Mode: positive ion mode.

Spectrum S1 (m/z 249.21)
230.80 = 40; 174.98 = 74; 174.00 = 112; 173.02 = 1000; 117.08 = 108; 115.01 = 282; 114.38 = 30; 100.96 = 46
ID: Best ion formula, uncertain: C13H29O4+. The call may need more than this one scan. RT = 13.2 min Collision energy 35.

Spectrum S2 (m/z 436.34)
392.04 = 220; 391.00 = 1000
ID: Best ion formula, uncertain: C26H46NO4+. The call may need more than this one scan. RT = 13.2 min Collision energy 35.

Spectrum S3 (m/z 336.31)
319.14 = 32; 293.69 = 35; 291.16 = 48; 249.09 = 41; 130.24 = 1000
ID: Best ion formula, uncertain: C18H42NO4+. The call may need more than this one scan. The spectrum may be mixed. RT = 13.3 min Collision energy 35.

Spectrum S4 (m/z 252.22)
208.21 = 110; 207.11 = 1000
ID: Likely siloxane background ion. This scan alone may not settle the call. RT = 14.3 min Collision energy 35.

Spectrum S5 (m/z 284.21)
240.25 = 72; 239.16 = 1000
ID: Best ion formula, uncertain: C12H30NO6+. The call may need more than this one scan. RT = 20.4 min Collision energy 35.

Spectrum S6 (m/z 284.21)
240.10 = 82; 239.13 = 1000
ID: Best ion formula, uncertain: C12H30NO6+. The call may need more than this one scan. RT = 21.0 min Collision energy 35.

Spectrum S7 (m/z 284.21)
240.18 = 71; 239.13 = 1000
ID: Best ion formula, uncertain: C12H30NO6+. The call may need more than this one scan. RT = 21.9 min Collision energy 35.

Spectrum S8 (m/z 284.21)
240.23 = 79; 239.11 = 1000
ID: Best ion formula, uncertain: C12H30NO6+. The call may need more than this one scan. RT = 22.5 min Collision energy 35.

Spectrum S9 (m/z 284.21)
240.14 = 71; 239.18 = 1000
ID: Best ion formula, uncertain: C12H30NO6+. The call may need more than this one scan. RT = 23.7 min Collision energy 35.

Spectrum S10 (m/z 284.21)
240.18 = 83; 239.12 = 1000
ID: Best ion formula, uncertain: C12H30NO6+. The call may need more than this one scan. RT = 25.0 min Collision energy 35.

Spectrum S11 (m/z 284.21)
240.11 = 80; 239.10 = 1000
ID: Best ion formula, uncertain: C12H30NO6+. The call may need more than this one scan. RT = 27.4 min Collision energy 35.

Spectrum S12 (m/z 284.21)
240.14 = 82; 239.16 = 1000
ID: Best ion formula, uncertain: C12H30NO6+. The call may need more than this one scan. RT = 28.2 min Collision energy 35.

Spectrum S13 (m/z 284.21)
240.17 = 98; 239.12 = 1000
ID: Best ion formula, uncertain: C12H30NO6+. The call may need more than this one scan. RT = 28.7 min Collision energy 35.

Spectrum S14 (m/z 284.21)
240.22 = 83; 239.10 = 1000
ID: Best ion formula, uncertain: C12H30NO6+. The call may need more than this one scan. RT = 30.4 min Collision energy 35.

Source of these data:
Acquired on: LTQ-FT (Thermo Fisher Scientific)
Run details: blank injection
Title: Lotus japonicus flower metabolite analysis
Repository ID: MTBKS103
